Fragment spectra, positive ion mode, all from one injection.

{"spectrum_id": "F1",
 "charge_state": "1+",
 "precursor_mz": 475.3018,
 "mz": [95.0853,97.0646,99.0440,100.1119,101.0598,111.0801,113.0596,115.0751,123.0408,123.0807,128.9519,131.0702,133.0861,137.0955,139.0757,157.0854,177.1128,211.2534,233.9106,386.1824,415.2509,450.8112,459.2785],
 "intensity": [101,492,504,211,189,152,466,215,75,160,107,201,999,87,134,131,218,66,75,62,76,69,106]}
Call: Formula candidates: C23H43N2O8+ (score 0.12, explains 87%). Low-mass fragments fit 133.0861 C6H13O3+, 123.0807 C8H11O+, 101.0598 C5H9O2+, 100.1119 C6H14N+, 99.0440 C5H7O2+, 95.0853 C7H11+. Commonly read as 133.0861 (polyethylene glycol unit), though other structures fit. It comes off at 2.7 min.

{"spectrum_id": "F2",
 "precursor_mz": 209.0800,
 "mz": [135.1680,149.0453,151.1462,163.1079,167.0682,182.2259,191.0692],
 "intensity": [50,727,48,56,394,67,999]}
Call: Precursor loses H2O to 191.0692. It comes off at 8.0 min.

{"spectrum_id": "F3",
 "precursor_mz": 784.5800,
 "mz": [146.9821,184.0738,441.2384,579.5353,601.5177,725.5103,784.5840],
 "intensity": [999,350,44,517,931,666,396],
 "label": ["C2H5NaO4P+","","C21H39NaO6P+","","","C39H75NaO8P+","C42H84NNaO8P+ precursor"]}
Call: Ion formula probably C42H84NNaO8P+. Class: Glycerophospholipids. (p = 0.63). It comes off at 22.1 min.

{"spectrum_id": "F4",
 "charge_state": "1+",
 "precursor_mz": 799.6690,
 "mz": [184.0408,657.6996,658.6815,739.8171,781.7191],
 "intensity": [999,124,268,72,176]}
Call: C46H92N2O6P+; most likely C46H91N2O6P as [M+H]+. No structure assigned. A better scan would help confirm this. (p = 0.78). It comes off at 23.3 min.

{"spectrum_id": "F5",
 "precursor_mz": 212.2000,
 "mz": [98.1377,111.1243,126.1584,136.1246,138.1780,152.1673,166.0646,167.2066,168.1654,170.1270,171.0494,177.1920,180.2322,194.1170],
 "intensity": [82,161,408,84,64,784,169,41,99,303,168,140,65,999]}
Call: Ion formula probably C13H26NO+. A better scan would help confirm this. Some main peaks are unassigned, so the spectrum may be mixed. It comes off at 30.8 min.

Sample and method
Species: Homo sapiens
MS platform: LTQ Orbitrap Velos
Study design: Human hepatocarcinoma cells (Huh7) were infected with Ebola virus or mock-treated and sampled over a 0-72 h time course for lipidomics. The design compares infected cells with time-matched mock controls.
Extract: chloroform/methanol lipid phase (MPLEx)
Treatment: mock infection (no virus)
Method: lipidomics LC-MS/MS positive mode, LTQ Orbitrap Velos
Time: 48 h
Material: hepatocarcinoma cell line cells
Title: Hepatocarcinoma cell line Lipidome response to Ebola (GNPS)
Keywords: omics, lipidomics, Ebola
Repository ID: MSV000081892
